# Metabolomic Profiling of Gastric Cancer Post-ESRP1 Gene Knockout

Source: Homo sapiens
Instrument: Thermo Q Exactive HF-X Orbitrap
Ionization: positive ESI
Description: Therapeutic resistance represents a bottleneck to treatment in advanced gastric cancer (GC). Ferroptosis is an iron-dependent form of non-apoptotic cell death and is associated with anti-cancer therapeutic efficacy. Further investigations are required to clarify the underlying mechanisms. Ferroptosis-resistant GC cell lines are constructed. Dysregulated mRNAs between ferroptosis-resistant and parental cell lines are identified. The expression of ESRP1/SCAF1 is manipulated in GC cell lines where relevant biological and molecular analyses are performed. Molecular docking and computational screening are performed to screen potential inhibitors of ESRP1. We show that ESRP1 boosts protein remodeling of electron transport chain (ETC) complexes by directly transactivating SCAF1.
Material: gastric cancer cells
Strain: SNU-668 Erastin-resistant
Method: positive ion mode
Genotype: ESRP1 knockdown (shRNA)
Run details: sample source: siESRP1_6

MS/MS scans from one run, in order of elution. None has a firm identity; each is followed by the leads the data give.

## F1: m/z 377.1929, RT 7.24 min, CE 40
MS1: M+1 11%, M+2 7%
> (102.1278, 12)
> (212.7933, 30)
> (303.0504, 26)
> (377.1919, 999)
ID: Ion formula C16H34KO7+; adduct and structure open. This ion alone may not settle the call.

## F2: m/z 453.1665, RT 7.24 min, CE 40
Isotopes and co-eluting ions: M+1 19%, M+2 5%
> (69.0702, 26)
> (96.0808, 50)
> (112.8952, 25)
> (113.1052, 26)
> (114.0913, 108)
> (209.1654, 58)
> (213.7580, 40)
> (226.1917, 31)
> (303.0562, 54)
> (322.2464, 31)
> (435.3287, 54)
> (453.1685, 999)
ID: Tentative composition C24H30KO6+. This ion alone may not settle the call.

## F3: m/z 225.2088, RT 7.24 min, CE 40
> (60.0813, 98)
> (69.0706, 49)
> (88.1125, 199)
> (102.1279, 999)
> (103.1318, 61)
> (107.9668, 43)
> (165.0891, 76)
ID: Small ions: 102.1279 C6H16N+, 88.1125 C5H14N+, 60.0813 C3H10N+.

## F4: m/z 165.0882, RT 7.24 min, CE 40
> (55.0295, 38) <C2H3N2+>
> (56.0500, 33) <C3H6N+>
> (57.0452, 42) <C2H5N2+>
> (67.0547, 42)
> (68.0247, 80)
> (69.0452, 136) <C3H5N2+ loss of C3H4N4>
> (72.0561, 47)
> (80.9483, 190)
> (81.0699, 38)
> (82.0403, 77) <C3H4N3+ loss of C3H5N3>
> (84.0559, 39) <C3H6N3+ loss of C3H3N3>
> (93.0691, 14)
> (94.0405, 50) <C4H4N3+ loss of C2H5N3>
> (95.0853, 39)
> (97.0507, 24)
> (98.0712, 111) <C4H8N3+ loss of C2HN3>
> (103.0549, 14)
> (109.0501, 30) <C4H5N4+ loss of C2H4N2>
> (109.1011, 26)
> (111.0664, 73) <C4H7N4+ loss of C2H2N2>
> (120.0808, 207)
> (123.0662, 72) <C5H7N4+ loss of CH2N2>
> (124.0615, 28)
> (136.0611, 82) <C5H6N5+ loss of CH3N>
> (137.0677, 20)
> (138.0777, 108) <C5H8N5+ loss of HCN>
> (165.0885, 999) <precursor>
ID: Tentative composition C6H9N6+. The call may need more than this one scan. Estimated probability 0.83.

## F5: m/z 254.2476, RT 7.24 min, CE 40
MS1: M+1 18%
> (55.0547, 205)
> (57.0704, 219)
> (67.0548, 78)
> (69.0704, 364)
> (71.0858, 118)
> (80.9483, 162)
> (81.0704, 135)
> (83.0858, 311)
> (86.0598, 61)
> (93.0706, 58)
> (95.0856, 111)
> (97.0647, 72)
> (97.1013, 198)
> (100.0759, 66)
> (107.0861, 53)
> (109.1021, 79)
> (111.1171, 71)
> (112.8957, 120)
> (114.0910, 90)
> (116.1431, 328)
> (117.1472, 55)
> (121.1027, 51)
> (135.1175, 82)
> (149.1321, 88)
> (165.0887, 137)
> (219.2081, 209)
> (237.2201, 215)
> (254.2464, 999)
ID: Formula candidates: C16H32NO+ (67% of fragment height). Under C16H32NO+: main product ions: 135.1175 C10H15+, 116.1431 C7H18N+, 114.0910 C6H12NO+, 111.1171 C8H15+, 109.1021 C8H13+, 107.0861 C8H11+, 100.0759 C5H10NO+, 97.1013 C7H13+, 97.0647 C6H9O+, 95.0856 C7H11+, 93.0706 C7H9+, 86.0598 C4H8NO+, 83.0858 C6H11+, 81.0704 C6H9+, 71.0858 C5H11+, 69.0704 C5H9+, 67.0548 C5H7+, 57.0704 C4H9+, 55.0547 C4H7+.

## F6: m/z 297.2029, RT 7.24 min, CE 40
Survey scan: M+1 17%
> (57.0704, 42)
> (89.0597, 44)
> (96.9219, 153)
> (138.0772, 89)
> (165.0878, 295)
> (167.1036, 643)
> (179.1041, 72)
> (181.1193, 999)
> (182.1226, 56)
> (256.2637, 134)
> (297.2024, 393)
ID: Formula candidates: C13H25N6O2+ (63% of fragment height). Small ions: 138.0772 C5H8N5+.

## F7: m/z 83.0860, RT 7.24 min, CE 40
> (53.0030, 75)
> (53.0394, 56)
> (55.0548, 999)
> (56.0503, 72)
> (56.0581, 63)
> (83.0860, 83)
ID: Mass differences fit C2H4 to 55.0548. Small ions: 55.0548 C4H7+. The spectrum may be mixed.

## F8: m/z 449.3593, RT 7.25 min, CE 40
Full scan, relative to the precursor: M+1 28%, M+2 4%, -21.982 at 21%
> (50.0370, 6)
> (337.2344, 12) <C18H34NaO4+>
> (449.3590, 999) <precursor>
ID: Likely formula C26H50O4 ([M+Na]+, ion C26H50NaO4+). Class: Fatty Acyls. Estimated probability 0.78.
Ranked candidates for C26H50O4 [M+Na]+: bis (2ethylhexyl) sebacate, CCCCC(CC)COC(=O)CCCCCCCCC(=O)OCC(CC)CCCC 0.16; Dioctyl sebacate, CCCCCCCCOC(=O)CCCCCCCCC(=O)OCCCCCCCC 0.12; bis(6-methylheptyl) decanedioate, CC(C)CCCCCOC(=O)CCCCCCCCC(=O)OCCCCCC(C)C 0.07; other 0.65

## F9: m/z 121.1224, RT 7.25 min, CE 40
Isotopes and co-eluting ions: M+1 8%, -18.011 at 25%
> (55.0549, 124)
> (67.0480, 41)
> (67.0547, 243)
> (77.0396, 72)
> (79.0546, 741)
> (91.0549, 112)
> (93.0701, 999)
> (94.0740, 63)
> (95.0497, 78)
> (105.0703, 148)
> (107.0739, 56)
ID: No confident match or formula.

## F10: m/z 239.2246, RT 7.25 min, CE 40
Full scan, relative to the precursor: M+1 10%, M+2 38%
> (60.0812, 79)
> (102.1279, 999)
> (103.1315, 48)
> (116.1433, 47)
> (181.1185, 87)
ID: Small ions: 102.1279 C6H16N+, 60.0812 C3H10N+.

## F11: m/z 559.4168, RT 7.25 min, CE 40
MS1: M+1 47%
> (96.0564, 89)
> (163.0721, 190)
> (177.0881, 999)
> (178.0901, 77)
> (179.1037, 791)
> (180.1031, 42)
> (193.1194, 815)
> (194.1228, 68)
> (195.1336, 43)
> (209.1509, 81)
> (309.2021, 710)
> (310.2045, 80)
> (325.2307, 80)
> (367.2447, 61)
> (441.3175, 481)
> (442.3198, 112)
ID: Unknown.

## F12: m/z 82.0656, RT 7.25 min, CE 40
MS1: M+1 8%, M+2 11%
> (53.0394, 54) <C4H5+ loss of CH3N>
> (55.0548, 999) <C4H7+ loss of HCN>
> (80.0586, 46)
ID: Tentative composition C5H8N+. Estimated probability 0.64.

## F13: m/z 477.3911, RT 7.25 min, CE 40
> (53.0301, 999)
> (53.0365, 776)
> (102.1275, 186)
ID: Ion formula C28H54NaO4+; adduct and structure open. This ion alone may not settle the call. The spectrum may be mixed.

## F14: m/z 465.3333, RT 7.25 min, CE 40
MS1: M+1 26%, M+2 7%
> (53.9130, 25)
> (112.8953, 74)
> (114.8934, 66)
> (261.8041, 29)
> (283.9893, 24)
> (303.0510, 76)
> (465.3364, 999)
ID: Ion formula C26H50KO4+; adduct and structure open. This ion alone may not settle the call.

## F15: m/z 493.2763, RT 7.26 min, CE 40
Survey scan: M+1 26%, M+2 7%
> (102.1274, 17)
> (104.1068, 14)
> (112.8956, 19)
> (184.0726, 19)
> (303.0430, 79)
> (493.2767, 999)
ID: Ion formula C22H46KO9+; adduct and structure open. This ion alone may not settle the call.
